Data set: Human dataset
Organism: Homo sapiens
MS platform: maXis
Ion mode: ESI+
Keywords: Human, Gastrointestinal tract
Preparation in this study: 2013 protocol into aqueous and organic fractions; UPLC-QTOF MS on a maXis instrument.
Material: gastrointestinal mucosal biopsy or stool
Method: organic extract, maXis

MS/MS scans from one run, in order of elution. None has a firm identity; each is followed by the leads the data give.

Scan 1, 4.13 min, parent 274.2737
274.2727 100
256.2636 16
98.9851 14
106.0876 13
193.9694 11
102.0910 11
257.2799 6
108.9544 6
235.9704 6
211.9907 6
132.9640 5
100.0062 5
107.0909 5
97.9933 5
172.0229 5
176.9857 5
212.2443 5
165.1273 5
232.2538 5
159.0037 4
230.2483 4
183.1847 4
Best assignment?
Composition C16H36NO2+; not identified further.

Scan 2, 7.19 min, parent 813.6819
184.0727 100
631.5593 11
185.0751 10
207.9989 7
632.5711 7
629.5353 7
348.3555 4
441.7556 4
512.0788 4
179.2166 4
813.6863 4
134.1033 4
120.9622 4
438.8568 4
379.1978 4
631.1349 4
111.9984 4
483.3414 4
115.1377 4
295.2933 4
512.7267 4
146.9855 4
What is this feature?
Likely formula C47H93N2O6P ([M+H]+, ion C47H94N2O6P+). Class: Sphingolipids.
Annotated peaks: 207.9989 = C5H7NO6P+ | 629.5353 = C36H74N2O4P+ | 813.6863 = C47H94N2O6P+ precursor

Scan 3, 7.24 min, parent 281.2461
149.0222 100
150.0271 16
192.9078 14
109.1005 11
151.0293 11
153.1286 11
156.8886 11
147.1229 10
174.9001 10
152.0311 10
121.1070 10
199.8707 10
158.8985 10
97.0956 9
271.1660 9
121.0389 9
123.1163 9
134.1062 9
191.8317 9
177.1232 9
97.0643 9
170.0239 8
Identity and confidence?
Best ion formula, uncertain: C18H33O2+. Much of the strong signal is not assigned to this ion.

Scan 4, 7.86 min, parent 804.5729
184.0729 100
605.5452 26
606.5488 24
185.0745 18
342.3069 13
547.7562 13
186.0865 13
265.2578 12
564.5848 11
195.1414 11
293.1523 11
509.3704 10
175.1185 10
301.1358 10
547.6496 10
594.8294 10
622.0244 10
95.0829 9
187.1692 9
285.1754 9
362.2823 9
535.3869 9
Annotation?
Best ion formula, uncertain: C43H83NO10P+. Class: Glycerophospholipids.
Annotated peaks: 187.1692 = C11H23O2+

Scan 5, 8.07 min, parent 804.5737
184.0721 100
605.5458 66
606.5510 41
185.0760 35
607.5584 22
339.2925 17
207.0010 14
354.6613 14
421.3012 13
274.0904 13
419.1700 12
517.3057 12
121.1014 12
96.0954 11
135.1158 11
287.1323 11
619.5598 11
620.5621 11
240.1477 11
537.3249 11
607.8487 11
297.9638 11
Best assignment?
Likely formula C43H82NO10P ([M+H]+, ion C43H83NO10P+). Class: Glycerophospholipids.
Annotated peaks: 121.1014 = C9H13+ | 135.1158 = C10H15+ | 274.0904 = C11H16NO7+ | 605.5458 = C39H73O4+ | 620.5621 = C39H74NO4+
Ranked candidates for C43H82NO10P [M+H]+: CCCCCCCCC=CCCCCCCCC(=O)OC(COC(=O)CCCCCCCCCCCCCCCCC)COP(=O)(O)OCC(NC)C(=O)O, p=8% | PT(18:0/18:1(9Z)), CCCCCCCCC=CCCCCCCCC(=O)OC(COC(=O)CCCCCCCCCCCCCCCCC)COP(=O)(O)OC(C)C(N)C(=O)O, p=5% | other, p=87%

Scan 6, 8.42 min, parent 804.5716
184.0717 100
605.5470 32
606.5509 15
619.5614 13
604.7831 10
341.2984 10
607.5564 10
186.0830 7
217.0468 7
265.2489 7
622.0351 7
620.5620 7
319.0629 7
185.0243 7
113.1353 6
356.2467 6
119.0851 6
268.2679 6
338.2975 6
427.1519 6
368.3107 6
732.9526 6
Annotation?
Probably PS 37:1, C43H82NO10P, as [M+H]+.
Annotated peaks: 119.0851 = C9H11+ | 217.0468 = C5H14O7P+ | 605.5470 = C39H73O4+ | 619.5614 = C40H75O4+ | 620.5620 = C39H74NO4+

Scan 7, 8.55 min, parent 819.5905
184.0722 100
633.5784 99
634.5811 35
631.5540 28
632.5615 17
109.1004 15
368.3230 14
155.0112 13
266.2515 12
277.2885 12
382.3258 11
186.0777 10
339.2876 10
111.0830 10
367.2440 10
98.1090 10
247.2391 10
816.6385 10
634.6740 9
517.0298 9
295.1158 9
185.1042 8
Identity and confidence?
Tentatively the lipid PS 38:1 (C44H84NO10P, [M+H]+). The selected precursor is its M+1 isotope peak.

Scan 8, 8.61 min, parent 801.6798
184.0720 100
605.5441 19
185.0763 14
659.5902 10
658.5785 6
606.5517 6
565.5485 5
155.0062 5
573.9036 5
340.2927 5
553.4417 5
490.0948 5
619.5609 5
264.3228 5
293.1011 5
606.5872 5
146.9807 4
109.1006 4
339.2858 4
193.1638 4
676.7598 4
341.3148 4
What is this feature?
Likely formula C46H93N2O6P ([M+H]+, ion C46H94N2O6P+). Class: Sphingolipids.
Annotated peaks: 109.1006 = C8H13+ | 339.2858 = C21H39O3+ | 341.3148 = C20H41N2O2+ | 606.5517 = C35H77NO4P+
